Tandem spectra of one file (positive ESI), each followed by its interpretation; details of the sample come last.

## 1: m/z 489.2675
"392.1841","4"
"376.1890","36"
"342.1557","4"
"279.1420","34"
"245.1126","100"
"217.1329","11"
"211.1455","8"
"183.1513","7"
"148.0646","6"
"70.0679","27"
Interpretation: Ion C25H37N4O6+, likely [M+H]+ of C25H36N4O6; structure open. A better scan would help confirm this. Eluted at 451 s.
Peak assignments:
- 245.1126: C10H17N2O5+
- 217.1329: C13H17N2O+
- 211.1455: C11H19N2O2+

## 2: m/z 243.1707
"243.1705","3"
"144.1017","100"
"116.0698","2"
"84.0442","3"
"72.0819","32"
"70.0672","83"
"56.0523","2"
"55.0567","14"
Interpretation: Tentatively CCOC(=O)C1CCCN1C(=O)C(N)C(C)C or a related isomer (C12H22N2O3, [M+H]+). Class: Carboxylic acids and derivatives. Eluted at 452 s.
Peak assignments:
- 243.1705: C12H23N2O3+ precursor
- 144.1017: C7H14NO2+ (loss of C5H9NO)
- 72.0819: C4H10N+
Possible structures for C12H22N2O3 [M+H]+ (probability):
- CCOC(=O)C1CCCN1C(=O)C(N)C(C)C, p=0.66
- not listed, p=0.34

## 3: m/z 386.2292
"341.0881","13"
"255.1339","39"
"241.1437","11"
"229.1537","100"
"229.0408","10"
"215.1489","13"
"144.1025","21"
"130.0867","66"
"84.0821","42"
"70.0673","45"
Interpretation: Ion C18H32N3O6+, likely [M+H]+ of C18H31N3O6; structure open. Eluted at 452 s.
Peak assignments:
- 255.1339: C12H19N2O4+
- 241.1437: C13H21O4+
- 229.1537: C11H21N2O3+
- 144.1025: C7H14NO2+
- 130.0867: C6H12NO2+

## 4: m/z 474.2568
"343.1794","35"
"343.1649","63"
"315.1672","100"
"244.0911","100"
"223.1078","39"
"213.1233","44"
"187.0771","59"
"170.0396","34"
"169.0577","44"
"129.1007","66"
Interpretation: No confident match or formula. Eluted at 452 s.

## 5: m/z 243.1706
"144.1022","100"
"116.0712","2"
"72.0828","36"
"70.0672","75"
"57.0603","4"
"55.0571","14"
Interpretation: Tentatively CCOC(=O)C1CCCN1C(=O)C(N)C(C)C or a related isomer (C12H22N2O3, [M+H]+). Much of the strong signal is not assigned to this ion. Eluted at 453 s.

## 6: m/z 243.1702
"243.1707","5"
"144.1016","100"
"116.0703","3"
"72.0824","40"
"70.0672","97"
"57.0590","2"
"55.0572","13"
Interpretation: Tentatively CCOC(=O)C1CCCN1C(=O)C(N)C(C)C or a related isomer (C12H22N2O3, [M+H]+). Much of the strong signal is not assigned to this ion. Eluted at 454 s.

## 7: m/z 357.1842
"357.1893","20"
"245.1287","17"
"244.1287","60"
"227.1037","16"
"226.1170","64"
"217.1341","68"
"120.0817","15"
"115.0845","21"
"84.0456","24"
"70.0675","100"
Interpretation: Small ions: 120.0817 C8H10N+, 84.0456 C4H6NO+. Eluted at 454 s.

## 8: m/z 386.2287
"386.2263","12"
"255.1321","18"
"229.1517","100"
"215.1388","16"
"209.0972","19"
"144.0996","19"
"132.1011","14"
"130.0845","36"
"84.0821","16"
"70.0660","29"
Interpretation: Composition C18H32N3O6+; not identified further. A better scan would help confirm this. Eluted at 454 s.

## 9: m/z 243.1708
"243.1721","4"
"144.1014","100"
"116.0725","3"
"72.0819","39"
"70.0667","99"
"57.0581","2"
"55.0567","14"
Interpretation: Tentatively CCOC(=O)C1CCCN1C(=O)C(N)C(C)C or a related isomer (C12H22N2O3, [M+H]+). Class: Carboxylic acids and derivatives. Eluted at 455 s.
Peak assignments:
- 243.1721: C12H23N2O3+ precursor
- 144.1014: C7H14NO2+ (loss of C5H9NO)
- 72.0819: C4H10N+
Possible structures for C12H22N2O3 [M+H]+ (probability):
- CCOC(=O)C1CCCN1C(=O)C(N)C(C)C, p=0.66
- not listed, p=0.34

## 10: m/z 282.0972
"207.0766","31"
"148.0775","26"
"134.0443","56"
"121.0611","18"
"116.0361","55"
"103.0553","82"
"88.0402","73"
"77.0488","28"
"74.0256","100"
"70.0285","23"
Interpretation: Best ion formula, uncertain: C13H16NO6+. Eluted at 456 s.

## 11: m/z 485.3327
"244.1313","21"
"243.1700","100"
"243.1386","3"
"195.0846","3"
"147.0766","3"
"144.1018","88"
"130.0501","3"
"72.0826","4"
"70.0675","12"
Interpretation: Tentatively CCOC(=O)C1CCCN1C(=O)C(N)C(C)C or a related isomer (C12H22N2O3, [2M+H]+). Class: Carboxylic acids and derivatives. This ion alone may not settle the call. Eluted at 457 s.
Peak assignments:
- 243.1700: C12H23N2O3+
- 144.1018: C7H14NO2+

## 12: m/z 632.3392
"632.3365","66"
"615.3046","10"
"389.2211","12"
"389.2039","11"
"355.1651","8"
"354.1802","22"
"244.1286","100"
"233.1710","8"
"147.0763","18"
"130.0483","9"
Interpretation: Small ions: 147.0763 C5H11N2O3+. Eluted at 457 s.

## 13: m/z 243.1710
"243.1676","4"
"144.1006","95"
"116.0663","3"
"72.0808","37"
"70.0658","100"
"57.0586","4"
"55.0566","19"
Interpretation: Tentatively CCOC(=O)C1CCCN1C(=O)C(N)C(C)C or a related isomer (C12H22N2O3, [M+H]+). Class: Carboxylic acids and derivatives. Eluted at 457 s.
Peak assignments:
- 72.0808: C4H10N+
- 70.0658: C4H8N+
Possible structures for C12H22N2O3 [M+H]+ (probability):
- CCOC(=O)C1CCCN1C(=O)C(N)C(C)C, p=0.66
- not listed, p=0.34

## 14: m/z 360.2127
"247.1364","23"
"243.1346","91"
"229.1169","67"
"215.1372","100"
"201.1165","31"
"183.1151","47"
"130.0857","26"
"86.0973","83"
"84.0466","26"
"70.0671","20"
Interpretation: Best ion formula, uncertain: C16H30N3O6+. The call may need more than this one scan. Eluted at 459 s.

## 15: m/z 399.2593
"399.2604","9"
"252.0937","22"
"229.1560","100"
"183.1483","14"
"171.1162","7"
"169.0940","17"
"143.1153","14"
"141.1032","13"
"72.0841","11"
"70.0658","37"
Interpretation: Tentatively CCC(C)C(NC(=O)C1CCCN1C(=O)C(NC(=O)C(C)N)C(C)C)C(=O)O or a related isomer (C19H34N4O5, [M+H]+). Eluted at 460 s.
Peak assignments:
- 399.2604: C19H35N4O5+ precursor
- 229.1560: C11H21N2O3+
- 183.1483: C10H19N2O+
- 171.1162: C13H15+
- 141.1032: C7H13N2O+
- 70.0658: C4H8N+
Possible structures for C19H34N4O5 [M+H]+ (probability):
- CCC(C)C(NC(=O)C1CCCN1C(=O)C(NC(=O)C(C)N)C(C)C)C(=O)O, p=0.19
- CC(C)CC(NC(=O)C1CCCN1C(=O)C(NC(=O)C(C)N)C(C)C)C(=O)O (in silico), p=0.03
- not listed, p=0.78

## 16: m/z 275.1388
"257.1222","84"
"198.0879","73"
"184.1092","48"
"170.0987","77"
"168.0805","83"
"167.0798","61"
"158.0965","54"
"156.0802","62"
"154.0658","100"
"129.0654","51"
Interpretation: Best ion formula, uncertain: C15H19N2O3+. A better scan would help confirm this. Eluted at 462 s.

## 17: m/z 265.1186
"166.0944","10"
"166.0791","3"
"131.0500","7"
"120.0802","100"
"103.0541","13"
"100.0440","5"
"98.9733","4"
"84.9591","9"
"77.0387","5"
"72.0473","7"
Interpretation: Small ions: 103.0541 C8H7+. Tentative formulas, best first: C13H17N2O4+, score 0.32. Eluted at 463 s.

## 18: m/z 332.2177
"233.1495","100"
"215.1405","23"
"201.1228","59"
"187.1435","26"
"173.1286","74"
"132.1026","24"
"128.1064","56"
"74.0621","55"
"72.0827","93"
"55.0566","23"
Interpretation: Ion C15H30N3O5+, likely [M+H]+ of C15H29N3O5; structure open. Class: Polypeptides. Eluted at 465 s.
Peak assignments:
- 233.1495: C10H21N2O4+ (loss of C5H9NO)
- 215.1405: C10H19N2O3+
- 201.1228: C9H17N2O3+
- 187.1435: C9H19N2O2+
- 173.1286: C8H17N2O2+
- 132.1026: C6H14NO2+
- 128.1064: C7H14NO+
Possible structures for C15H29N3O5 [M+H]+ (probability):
- Val-Thr-Leu, CC(C)CC(NC(=O)C(NC(=O)C(N)C(C)C)C(C)O)C(=O)O, p=0.16
- Val-Thr-Ile, CCC(C)C(NC(=O)C(NC(=O)C(N)C(C)C)C(C)O)C(=O)O, p=0.06
- not listed, p=0.78

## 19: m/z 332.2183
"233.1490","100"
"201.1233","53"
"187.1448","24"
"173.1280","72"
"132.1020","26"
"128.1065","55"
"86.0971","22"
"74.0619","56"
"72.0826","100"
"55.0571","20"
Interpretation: Composition C15H30N3O5+; not identified further. Class: Polypeptides. Eluted at 467 s.
Peak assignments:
- 233.1490: C10H21N2O4+ (loss of C5H9NO)
- 201.1233: C9H17N2O3+
- 187.1448: C9H19N2O2+
- 173.1280: C8H17N2O2+
- 132.1020: C6H14NO2+
- 128.1065: C7H14NO+
- 86.0971: C5H12N+

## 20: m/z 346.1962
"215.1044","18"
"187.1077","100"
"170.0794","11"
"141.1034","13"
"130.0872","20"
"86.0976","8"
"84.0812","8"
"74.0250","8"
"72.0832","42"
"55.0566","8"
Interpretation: Small ions: 141.1034 C7H13N2O+, 130.0872 C6H12NO2+, 86.0976 C5H12N+, 84.0812 C5H10N+. Eluted at 473 s.

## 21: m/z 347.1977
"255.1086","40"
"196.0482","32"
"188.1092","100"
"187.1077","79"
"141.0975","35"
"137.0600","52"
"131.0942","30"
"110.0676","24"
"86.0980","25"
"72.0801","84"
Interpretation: Small ions: 72.0801 C4H10N+. Eluted at 474 s.

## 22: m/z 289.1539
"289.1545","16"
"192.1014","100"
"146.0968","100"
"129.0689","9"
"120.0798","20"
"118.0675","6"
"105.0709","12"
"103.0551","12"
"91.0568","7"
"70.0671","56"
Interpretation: Ion C16H21N2O3+, likely [M+H]+ of C16H20N2O3; structure open. Class: Carboxylic acids and derivatives. A better scan would help confirm this. Eluted at 476 s.
Peak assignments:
- 289.1545: C16H21N2O3+ precursor
- 192.1014: C11H14NO2+ (loss of C5H7NO)
- 146.0968: C10H12N+
- 105.0709: C8H9+
- 103.0551: C8H7+

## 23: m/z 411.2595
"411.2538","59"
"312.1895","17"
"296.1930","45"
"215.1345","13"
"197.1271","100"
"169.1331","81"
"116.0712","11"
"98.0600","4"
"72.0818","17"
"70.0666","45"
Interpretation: Small ions: 116.0712 C5H10NO2+, 72.0818 C4H10N+. Eluted at 478 s.

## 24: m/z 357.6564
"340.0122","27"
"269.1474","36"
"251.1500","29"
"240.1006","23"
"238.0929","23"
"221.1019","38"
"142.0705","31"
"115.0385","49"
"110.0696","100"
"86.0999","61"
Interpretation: Small ions: 115.0385 C5H7O3+. Eluted at 479 s.

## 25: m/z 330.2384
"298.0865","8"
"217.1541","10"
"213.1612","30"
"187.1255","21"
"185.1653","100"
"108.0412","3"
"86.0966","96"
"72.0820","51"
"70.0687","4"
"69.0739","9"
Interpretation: Ion C16H32N3O4+, likely [M+H]+ of C16H31N3O4; structure open. Eluted at 480 s.
Peak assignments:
- 217.1541: C10H21N2O3+
- 213.1612: C11H21N2O2+
- 185.1653: C10H21N2O+
- 86.0966: C5H12N+
- 72.0820: C4H10N+
Possible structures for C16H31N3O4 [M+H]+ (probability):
- Leu-Val-Val, CC(C)CC(N)C(=O)NC(C(=O)NC(C(=O)O)C(C)C)C(C)C, p=0.11
- Ile-Val-Val, CCC(C)C(N)C(=O)NC(C(=O)NC(C(=O)O)C(C)C)C(C)C, p=0.05
- Val-Ile-Val, CCC(C)C(NC(=O)C(N)C(C)C)C(=O)NC(C(=O)O)C(C)C, p=0.05
- Val-Leu-Val, CC(C)CC(NC(=O)C(N)C(C)C)C(=O)NC(C(=O)O)C(C)C, p=0.03
- not listed, p=0.76

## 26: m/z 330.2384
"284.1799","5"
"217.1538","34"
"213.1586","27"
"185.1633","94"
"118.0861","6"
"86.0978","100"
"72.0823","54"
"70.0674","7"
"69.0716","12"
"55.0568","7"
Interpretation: Composition C16H32N3O4+; not identified further. A better scan would help confirm this. Eluted at 481 s.

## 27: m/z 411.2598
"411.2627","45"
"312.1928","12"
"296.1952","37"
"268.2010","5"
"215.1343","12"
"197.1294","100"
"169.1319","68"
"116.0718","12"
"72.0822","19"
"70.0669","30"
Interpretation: Best ion formula, uncertain: C20H35N4O5+. This ion alone may not settle the call. Eluted at 482 s.

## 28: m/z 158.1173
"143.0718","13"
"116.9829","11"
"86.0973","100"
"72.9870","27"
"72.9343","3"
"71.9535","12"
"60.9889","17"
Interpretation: Ion C8H16NO2+, likely [M+H]+ of C8H15NO2; structure open. Eluted at 482 s.
Peak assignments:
- 86.0973: C5H12N+ (loss of C3H4O2)

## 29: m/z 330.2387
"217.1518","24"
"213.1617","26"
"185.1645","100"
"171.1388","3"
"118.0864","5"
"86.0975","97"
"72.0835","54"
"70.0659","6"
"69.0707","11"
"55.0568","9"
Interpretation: Ion C16H32N3O4+, likely [M+H]+ of C16H31N3O4; structure open. Eluted at 482 s.
Peak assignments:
- 185.1645: C10H21N2O+
- 118.0864: C5H12NO2+
- 86.0975: C5H12N+
- 70.0659: C4H8N+
- 69.0707: C5H9+
Possible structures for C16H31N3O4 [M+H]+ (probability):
- Leu-Val-Val, CC(C)CC(N)C(=O)NC(C(=O)NC(C(=O)O)C(C)C)C(C)C, p=0.11
- Ile-Val-Val, CCC(C)C(N)C(=O)NC(C(=O)NC(C(=O)O)C(C)C)C(C)C, p=0.05
- Val-Ile-Val, CCC(C)C(NC(=O)C(N)C(C)C)C(=O)NC(C(=O)O)C(C)C, p=0.05
- Val-Leu-Val, CC(C)CC(NC(=O)C(N)C(C)C)C(=O)NC(C(=O)O)C(C)C, p=0.03
- not listed, p=0.76

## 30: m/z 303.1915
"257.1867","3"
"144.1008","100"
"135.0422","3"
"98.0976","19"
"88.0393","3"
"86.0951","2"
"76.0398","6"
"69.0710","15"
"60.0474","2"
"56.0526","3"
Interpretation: Small ions: 98.0976 C6H12N+, 76.0398 C2H6NO2+, 69.0710 C5H9+. Eluted at 483 s.

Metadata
Source given for the study: vinegar
Mass spectrometer: Agilent 5977B,  TripleTOF5600
Material: commercial vinegar
Title: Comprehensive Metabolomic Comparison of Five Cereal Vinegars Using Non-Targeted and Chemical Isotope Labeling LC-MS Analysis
